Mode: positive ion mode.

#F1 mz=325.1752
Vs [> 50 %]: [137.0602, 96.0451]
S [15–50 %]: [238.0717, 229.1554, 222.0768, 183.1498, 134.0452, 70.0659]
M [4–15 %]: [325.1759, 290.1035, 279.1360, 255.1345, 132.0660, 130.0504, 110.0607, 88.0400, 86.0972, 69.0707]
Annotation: Ion formula probably C16H25N2O5+. This spectrum alone may not be enough to confirm it. Retention 6.8 min.
Peak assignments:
69.0707 C5H9+
70.0659 C4H8N+
86.0972 C5H12N+
88.0400 C3H6NO2+
96.0451 C5H6NO+
110.0607 C6H8NO+
130.0504 C5H8NO3+
132.0660 C5H10NO3+
134.0452 C4H8NO4+
137.0602 C8H9O2+
183.1498 C10H19N2O+
222.0768 C11H12NO4+
229.1554 C11H21N2O3+ loss of C5H4O2
238.0717 C11H12NO5+ loss of C5H13N
255.1345 C12H19N2O4+ loss of C4H6O
279.1360 C14H19N2O4+ loss of C2H6O
325.1759 C16H25N2O5+ (precursor)

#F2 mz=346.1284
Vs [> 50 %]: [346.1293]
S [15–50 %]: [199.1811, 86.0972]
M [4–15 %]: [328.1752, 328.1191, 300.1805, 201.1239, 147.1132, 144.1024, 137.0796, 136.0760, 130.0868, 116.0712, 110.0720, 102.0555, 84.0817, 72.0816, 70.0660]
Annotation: Ion formula probably C18H20NO6+. Another ion of the same compound would help confirm this. Retention 6.7 min.
Peak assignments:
70.0660 C4H8N+
72.0816 C4H10N+
84.0817 C5H10N+
86.0972 C5H12N+
102.0555 C4H8NO2+
116.0712 C5H10NO2+
130.0868 C6H12NO2+
136.0760 C8H10NO+
144.1024 C7H14NO2+
328.1191 C18H18NO5+ loss of H2O
346.1293 C18H20NO6+ (precursor)

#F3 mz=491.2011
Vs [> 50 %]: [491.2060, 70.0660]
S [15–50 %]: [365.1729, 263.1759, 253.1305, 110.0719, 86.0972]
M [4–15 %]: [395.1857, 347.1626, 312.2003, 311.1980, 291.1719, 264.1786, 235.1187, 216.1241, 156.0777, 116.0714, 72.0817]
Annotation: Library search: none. No confident formula. Low-mass fragments fit 156.0777 C6H10N3O2+, 116.0714 C5H10NO2+, 110.0719 C5H8N3+, 86.0972 C5H12N+, 70.0660 C4H8N+. Often a marker: 110.0719 (histidine immonium), 86.0972 (leucine or isoleucine immonium), 70.0660 (proline immonium); isomers are possible. Retention 6.7 min.

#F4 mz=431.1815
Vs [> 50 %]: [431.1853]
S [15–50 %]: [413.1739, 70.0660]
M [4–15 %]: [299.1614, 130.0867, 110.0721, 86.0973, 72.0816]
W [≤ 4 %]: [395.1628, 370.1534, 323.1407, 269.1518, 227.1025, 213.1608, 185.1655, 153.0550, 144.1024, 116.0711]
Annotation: Ion formula probably C22H27N2O7+. Retention 6.7 min.
Peak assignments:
70.0660 C4H8N+
72.0816 C4H10N+
86.0973 C5H12N+
116.0711 C5H10NO2+
130.0867 C6H12NO2+
144.1024 C7H14NO2+
153.0550 C8H9O3+
185.1655 C10H21N2O+
213.1608 C11H21N2O2+
269.1518 C13H21N2O4+
299.1614 C14H23N2O5+
323.1407 C19H19N2O3+
370.1534 C20H22N2O5+•
395.1628 C22H23N2O5+ loss of 2 H2O
413.1739 C22H25N2O6+ loss of H2O
431.1853 C22H27N2O7+ (precursor)

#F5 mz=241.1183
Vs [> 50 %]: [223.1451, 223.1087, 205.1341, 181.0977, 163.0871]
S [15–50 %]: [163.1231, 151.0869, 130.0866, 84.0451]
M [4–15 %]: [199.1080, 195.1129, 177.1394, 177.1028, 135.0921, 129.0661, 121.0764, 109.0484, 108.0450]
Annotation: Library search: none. No confident formula. Precursor loses H2O to 223.1087, C2H2O to 199.1080, C2H4O2 to 181.0977, CH2O2 + H2O to 177.1028. Low-mass fragments fit 151.0869 C8H11N2O+, 135.0921 C8H11N2+, 130.0866 C6H12NO2+, 129.0661 C5H9N2O2+, 121.0764 C7H9N2+, 108.0450 C6H6NO+, 84.0451 C4H6NO+. Often a marker: 84.0451 (glutamate or glutamine fragment); isomers are possible. Retention 6.7 min.

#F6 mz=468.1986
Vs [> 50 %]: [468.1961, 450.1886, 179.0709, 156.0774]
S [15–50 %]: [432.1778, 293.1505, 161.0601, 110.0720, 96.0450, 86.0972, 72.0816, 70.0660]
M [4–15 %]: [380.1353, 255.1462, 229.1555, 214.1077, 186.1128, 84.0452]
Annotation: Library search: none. Tentative formulas, best first: C21H30N3O9+ (score 0.18, explains 97%). Low-mass fragments fit 156.0774 C6H10N3O2+, 110.0720 C5H8N3+, 96.0450 C5H6NO+, 86.0972 C5H12N+, 84.0452 C4H6NO+, 72.0816 C4H10N+, 70.0660 C4H8N+. Often a marker: 110.0720 (histidine immonium), 86.0972 (leucine or isoleucine immonium), 70.0660 (proline immonium); isomers are possible. Retention 6.7 min.

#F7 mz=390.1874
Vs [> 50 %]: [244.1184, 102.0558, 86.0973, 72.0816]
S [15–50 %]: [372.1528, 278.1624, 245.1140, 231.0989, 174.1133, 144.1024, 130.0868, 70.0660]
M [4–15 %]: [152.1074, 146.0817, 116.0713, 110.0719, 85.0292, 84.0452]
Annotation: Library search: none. Tentative formulas, best first: C16H28N3O8+ (score 0.11, explains 91%). Low-mass fragments fit 174.1133 C8H16NO3+, 152.1074 C9H14NO+, 146.0817 C6H12NO3+, 144.1024 C7H14NO2+, 130.0868 C6H12NO2+, 116.0713 C5H10NO2+, 110.0719 C5H8N3+, 102.0558 C4H8NO2+, 86.0973 C5H12N+, 85.0292 C4H5O2+, 84.0452 C4H6NO+, 72.0816 C4H10N+, 70.0660 C4H8N+. Often a marker: 86.0973 (leucine or isoleucine immonium), 70.0660 (proline immonium); isomers are possible. Retention 6.7 min.

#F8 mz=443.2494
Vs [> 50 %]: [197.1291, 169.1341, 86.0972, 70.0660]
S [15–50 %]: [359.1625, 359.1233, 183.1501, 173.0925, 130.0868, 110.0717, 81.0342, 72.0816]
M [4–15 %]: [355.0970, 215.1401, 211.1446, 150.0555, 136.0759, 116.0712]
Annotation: Ion formula probably C20H35N4O7+. Another ion of the same compound would help confirm this. Retention 6.7 min.
Peak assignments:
70.0660 C4H8N+
72.0816 C4H10N+
81.0342 C5H5O+
86.0972 C5H12N+
110.0717 C5H8N3+
116.0712 C5H10NO2+
130.0868 C6H12NO2+
136.0759 C8H10NO+
150.0555 C8H8NO2+
169.1341 C9H17N2O+
173.0925 C7H13N2O3+
183.1501 C10H19N2O+
197.1291 C10H17N2O2+
211.1446 C11H19N2O2+
215.1401 C10H19N2O3+

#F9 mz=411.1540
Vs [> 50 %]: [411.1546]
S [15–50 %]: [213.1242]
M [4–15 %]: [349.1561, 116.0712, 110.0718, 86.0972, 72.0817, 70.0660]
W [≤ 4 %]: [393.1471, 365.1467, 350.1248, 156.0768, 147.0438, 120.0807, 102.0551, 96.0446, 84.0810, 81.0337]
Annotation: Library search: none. Tentative formulas, best first: C14H27N4O8S+ (score 0.20, explains 72%). Low-mass fragments fit 116.0712 C5H10NO2+, 110.0718 C5H8N3+, 102.0551 C4H8NO2+, 96.0446 C5H6NO+, 86.0972 C5H12N+, 84.0810 C5H10N+, 81.0337 C5H5O+, 70.0660 C4H8N+. Often a marker: 110.0718 (histidine immonium), 86.0972 (leucine or isoleucine immonium), 70.0660 (proline immonium); isomers are possible. Retention 6.7 min.

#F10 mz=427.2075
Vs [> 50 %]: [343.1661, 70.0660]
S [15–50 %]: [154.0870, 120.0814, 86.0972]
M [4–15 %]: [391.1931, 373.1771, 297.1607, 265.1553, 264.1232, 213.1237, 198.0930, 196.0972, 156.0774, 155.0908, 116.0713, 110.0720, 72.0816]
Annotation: Likely formula C20H30N2O8 ([M+H]+, ion C20H31N2O8+). A better scan would help confirm this. Retention 6.7 min.
Possible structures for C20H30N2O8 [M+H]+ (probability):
CC(C)C(NC(=O)C(Cc1ccccc1)NCC(=O)C(O)C(O)C(O)CO)C(=O)O (in silico) 10%
other 90%
Peak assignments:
70.0660 C4H8N+
72.0816 C4H10N+
86.0972 C5H12N+
116.0713 C5H10NO2+
120.0814 C8H10N+
154.0870 C8H12NO2+
196.0972 C10H14NO3+
198.0930 C13H12NO+
213.1237 C10H17N2O3+
265.1553 C14H21N2O3+
297.1607 C18H21N2O2+
343.1661 C19H23N2O4+ loss of CH8O4
373.1771 C20H25N2O5+ loss of 3 H2O

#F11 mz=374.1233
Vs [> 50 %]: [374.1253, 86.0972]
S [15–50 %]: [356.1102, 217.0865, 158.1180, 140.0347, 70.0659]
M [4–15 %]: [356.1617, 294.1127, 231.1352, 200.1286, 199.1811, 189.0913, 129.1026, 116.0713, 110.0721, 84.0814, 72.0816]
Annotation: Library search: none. No confident formula. Low-mass fragments fit 158.1180 C8H16NO2+, 140.0347 C6H6NO3+, 129.1026 C6H13N2O+, 116.0713 C5H10NO2+, 110.0721 C5H8N3+, 86.0972 C5H12N+, 84.0814 C5H10N+, 72.0816 C4H10N+, 70.0659 C4H8N+. Often a marker: 110.0721 (histidine immonium), 86.0972 (leucine or isoleucine immonium), 70.0659 (proline immonium); isomers are possible. Retention 6.7 min.

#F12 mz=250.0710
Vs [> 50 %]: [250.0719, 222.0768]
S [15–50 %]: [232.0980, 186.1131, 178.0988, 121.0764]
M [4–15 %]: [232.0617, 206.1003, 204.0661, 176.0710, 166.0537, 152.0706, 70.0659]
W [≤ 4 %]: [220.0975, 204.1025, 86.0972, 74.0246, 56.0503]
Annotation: Ion formula probably C12H12NO5+. Another ion of the same compound would help confirm this. Retention 6.7 min.

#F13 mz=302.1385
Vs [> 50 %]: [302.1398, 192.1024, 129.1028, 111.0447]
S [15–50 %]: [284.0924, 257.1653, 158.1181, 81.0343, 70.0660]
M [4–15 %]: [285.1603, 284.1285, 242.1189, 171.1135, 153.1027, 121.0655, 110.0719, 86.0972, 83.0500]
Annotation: Ion formula probably C17H20NO4+. Retention 6.7 min.
Peak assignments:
70.0660 C4H8N+
81.0343 C5H5O+
83.0500 C5H7O+
86.0972 C5H12N+
111.0447 C6H7O2+
121.0655 C8H9O+
192.1024 C11H14NO2+
242.1189 C15H16NO2+ loss of C2H4O2
284.1285 C17H18NO3+ loss of H2O
302.1398 C17H20NO4+ (precursor)

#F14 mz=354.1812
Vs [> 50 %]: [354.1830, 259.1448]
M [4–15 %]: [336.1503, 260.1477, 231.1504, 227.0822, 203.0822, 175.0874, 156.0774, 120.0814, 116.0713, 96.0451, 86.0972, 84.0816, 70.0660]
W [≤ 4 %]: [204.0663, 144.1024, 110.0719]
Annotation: Ion formula probably C20H24N3O3+. Retention 6.7 min.
Peak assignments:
70.0660 C4H8N+
84.0816 C5H10N+
86.0972 C5H12N+
96.0451 C5H6NO+
110.0719 C5H8N3+
116.0713 C5H10NO2+
120.0814 C8H10N+
156.0774 C6H10N3O2+
175.0874 C10H11N2O+
203.0822 C11H11N2O2+
227.0822 C13H11N2O2+
231.1504 C14H19N2O+
259.1448 C15H19N2O2+ loss of C5H5NO
354.1830 C20H24N3O3+ (precursor)

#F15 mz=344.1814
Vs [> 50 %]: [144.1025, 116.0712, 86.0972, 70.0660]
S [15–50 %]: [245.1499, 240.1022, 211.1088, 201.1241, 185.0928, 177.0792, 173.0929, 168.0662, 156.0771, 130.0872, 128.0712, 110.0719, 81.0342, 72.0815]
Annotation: Likely formula C15H25N3O6 ([M+H]+, ion C15H26N3O6+). Retention 6.8 min.
Possible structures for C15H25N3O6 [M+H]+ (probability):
Asp-Leu-Pro, CC(C)CC(NC(=O)C(N)CC(=O)O)C(=O)N1CCCC1C(=O)O 19%
Leu-Asp-Pro, CC(C)CC(N)C(=O)NC(CC(=O)O)C(=O)N1CCCC1C(=O)O 10%
Asp-Ile-Pro, CCC(C)C(NC(=O)C(N)CC(=O)O)C(=O)N1CCCC1C(=O)O 8%
Glu-Val-Pro, CC(C)C(NC(=O)C(N)CCC(=O)O)C(=O)N1CCCC1C(=O)O 6%
other 57%
Peak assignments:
70.0660 C4H8N+
72.0815 C4H10N+
81.0342 C5H5O+
86.0972 C5H12N+
110.0719 C5H8N3+
116.0712 C5H10NO2+
128.0712 C6H10NO2+
130.0872 C6H12NO2+
144.1025 C7H14NO2+
156.0771 C6H10N3O2+
168.0662 C8H10NO3+
173.0929 C7H13N2O3+
177.0792 C10H11NO2+•
185.0928 C8H13N2O3+
201.1241 C9H17N2O3+
211.1088 C10H15N2O3+
245.1499 C11H21N2O4+ loss of C4H5NO2

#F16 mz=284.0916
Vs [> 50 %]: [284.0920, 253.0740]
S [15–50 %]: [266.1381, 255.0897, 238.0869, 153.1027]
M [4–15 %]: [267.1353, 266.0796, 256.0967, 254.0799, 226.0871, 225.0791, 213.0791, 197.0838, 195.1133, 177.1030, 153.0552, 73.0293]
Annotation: Ion formula probably C16H14NO4+. Retention 6.7 min.
Peak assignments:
73.0293 C3H5O2+
153.0552 C8H9O3+
225.0791 C14H11NO2+•
226.0871 C14H12NO2+ loss of C2H2O2
238.0869 C15H12NO2+ loss of CH2O2
253.0740 C15H11NO3+•
255.0897 C15H13NO3+•
284.0920 C16H14NO4+ (precursor)

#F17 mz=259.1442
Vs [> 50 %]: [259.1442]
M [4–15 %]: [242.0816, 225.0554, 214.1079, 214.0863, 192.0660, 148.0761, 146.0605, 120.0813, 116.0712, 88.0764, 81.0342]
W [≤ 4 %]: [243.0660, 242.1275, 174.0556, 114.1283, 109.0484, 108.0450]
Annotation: Ion formula probably C15H19N2O2+. Possibly formed in the source. Retention 6.7 min.
Peak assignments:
81.0342 C5H5O+
88.0764 C4H10NO+
108.0450 C6H6NO+
116.0712 C5H10NO2+
120.0813 C8H10N+
146.0605 C9H8NO+
148.0761 C9H10NO+
174.0556 C10H8NO2+ loss of C5H11N
214.0863 C13H12NO2+ loss of C2H7N
259.1442 C15H19N2O2+ (precursor)

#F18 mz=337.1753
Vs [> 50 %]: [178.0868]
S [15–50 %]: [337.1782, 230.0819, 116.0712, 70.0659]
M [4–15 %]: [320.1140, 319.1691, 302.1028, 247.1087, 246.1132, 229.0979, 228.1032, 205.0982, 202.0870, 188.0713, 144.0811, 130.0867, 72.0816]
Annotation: Ion formula probably C17H25N2O5+. Retention 6.7 min.
Peak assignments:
70.0659 C4H8N+
72.0816 C4H10N+
116.0712 C5H10NO2+
130.0867 C6H12NO2+
144.0811 C10H10N+
178.0868 C10H12NO2+
188.0713 C11H10NO2+
202.0870 C12H12NO2+
205.0982 C11H13N2O2+
228.1032 C14H14NO2+
246.1132 C14H16NO3+ loss of C3H9NO2
247.1087 C13H15N2O3+ loss of C4H10O2
337.1782 C17H25N2O5+ (precursor)

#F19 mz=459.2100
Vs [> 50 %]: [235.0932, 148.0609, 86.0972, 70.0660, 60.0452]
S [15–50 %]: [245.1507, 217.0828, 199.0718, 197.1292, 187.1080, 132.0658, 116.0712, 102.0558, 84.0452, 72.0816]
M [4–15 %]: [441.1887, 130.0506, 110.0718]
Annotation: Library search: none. No confident formula. Low-mass fragments fit 148.0609 C5H10NO4+, 132.0658 C5H10NO3+, 130.0506 C5H8NO3+, 116.0712 C5H10NO2+, 110.0718 C5H8N3+, 102.0558 C4H8NO2+, 86.0972 C5H12N+, 84.0452 C4H6NO+, 72.0816 C4H10N+, 70.0660 C4H8N+. Often a marker: 86.0972 (leucine or isoleucine immonium), 84.0452 (glutamate or glutamine fragment), 70.0660 (proline immonium); isomers are possible. Retention 6.7 min.

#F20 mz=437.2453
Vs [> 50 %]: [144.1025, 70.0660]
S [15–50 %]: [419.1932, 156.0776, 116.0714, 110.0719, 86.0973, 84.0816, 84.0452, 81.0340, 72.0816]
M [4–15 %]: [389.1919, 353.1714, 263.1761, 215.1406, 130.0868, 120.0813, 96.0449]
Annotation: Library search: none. No confident formula. Low-mass fragments fit 156.0776 C6H10N3O2+, 144.1025 C7H14NO2+, 130.0868 C6H12NO2+, 120.0813 C8H10N+, 116.0714 C5H10NO2+, 110.0719 C5H8N3+, 96.0449 C5H6NO+, 86.0973 C5H12N+, 84.0816 C5H10N+, 84.0452 C4H6NO+, 81.0340 C5H5O+, 72.0816 C4H10N+, 70.0660 C4H8N+. Often a marker: 110.0719 (histidine immonium), 86.0973 (leucine or isoleucine immonium), 84.0816 (lysine or pipecolate immonium); isomers are possible. Retention 6.7 min.

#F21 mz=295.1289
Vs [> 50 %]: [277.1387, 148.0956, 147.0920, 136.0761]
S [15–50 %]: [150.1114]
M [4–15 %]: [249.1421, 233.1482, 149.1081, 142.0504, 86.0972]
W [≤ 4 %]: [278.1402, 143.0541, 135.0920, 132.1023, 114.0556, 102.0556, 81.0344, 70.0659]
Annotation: Likely formula C14H18N2O5 ([M+H]+, ion C14H19N2O5+). Retention 6.7 min.

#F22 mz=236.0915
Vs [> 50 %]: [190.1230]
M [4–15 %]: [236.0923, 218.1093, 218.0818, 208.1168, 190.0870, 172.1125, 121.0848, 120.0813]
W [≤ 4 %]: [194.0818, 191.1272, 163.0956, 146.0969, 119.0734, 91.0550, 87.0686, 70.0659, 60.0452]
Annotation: Ion formula probably C12H14NO4+. Some main peaks are unassigned, so the spectrum may be mixed. Retention 6.7 min.

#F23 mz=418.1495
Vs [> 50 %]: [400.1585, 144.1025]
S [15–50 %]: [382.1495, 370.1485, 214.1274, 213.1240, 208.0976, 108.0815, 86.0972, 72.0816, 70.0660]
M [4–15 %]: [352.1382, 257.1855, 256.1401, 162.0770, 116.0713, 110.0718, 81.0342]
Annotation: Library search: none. No confident formula. Precursor loses CH4S to 370.1485. Low-mass fragments fit 162.0770 C6H12NO4+, 144.1025 C7H14NO2+, 116.0713 C5H10NO2+, 110.0718 C5H8N3+, 108.0815 C7H10N+, 86.0972 C5H12N+, 81.0342 C5H5O+, 72.0816 C4H10N+. Often a marker: 86.0972 (leucine or isoleucine immonium); isomers are possible. Retention 6.7 min.

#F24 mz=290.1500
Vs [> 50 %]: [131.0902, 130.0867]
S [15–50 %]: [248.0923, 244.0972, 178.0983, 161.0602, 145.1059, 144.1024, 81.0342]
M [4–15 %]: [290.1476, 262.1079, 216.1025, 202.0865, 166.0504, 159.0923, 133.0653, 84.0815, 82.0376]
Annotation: Ion formula probably C15H20N3O3+. Retention 6.7 min.
Peak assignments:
81.0342 C5H5O+
84.0815 C5H10N+
130.0867 C6H12NO2+
133.0653 C9H9O+
144.1024 C7H14NO2+
159.0923 C10H11N2+
161.0602 C10H9O2+
166.0504 C8H8NO3+
178.0983 C9H12N3O+
202.0865 C12H12NO2+ loss of C3H8N2O
216.1025 C13H14NO2+ loss of C2H6N2O
244.0972 C14H14NO3+ loss of CH6N2

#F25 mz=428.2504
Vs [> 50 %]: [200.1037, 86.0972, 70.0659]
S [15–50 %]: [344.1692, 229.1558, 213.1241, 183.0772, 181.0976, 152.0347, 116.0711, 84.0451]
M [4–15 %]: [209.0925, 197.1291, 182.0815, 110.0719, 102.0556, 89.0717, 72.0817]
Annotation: Likely formula C19H33N5O6 ([M+H]+, ion C19H34N5O6+). Retention 6.7 min.
Peak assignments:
70.0659 C4H8N+
72.0817 C4H10N+
84.0451 C4H6NO+
86.0972 C5H12N+
89.0717 C3H9N2O+
102.0556 C4H8NO2+
110.0719 C5H8N3+
116.0711 C5H10NO2+
152.0347 C7H6NO3+
181.0976 C9H13N2O2+
182.0815 C9H12NO3+
183.0772 C8H11N2O3+
197.1291 C10H17N2O2+
200.1037 C8H14N3O3+
209.0925 C10H13N2O3+
213.1241 C10H17N2O3+
229.1558 C11H21N2O3+

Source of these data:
Source given for the study: cereal vinegar sediment (food)
Acquired on: Q Exactive HF-X
Material: cereal vinegar sediment
Method: positive mode, HSS T3, Q Exactive HF-X
Extract: 80% methanol
Study: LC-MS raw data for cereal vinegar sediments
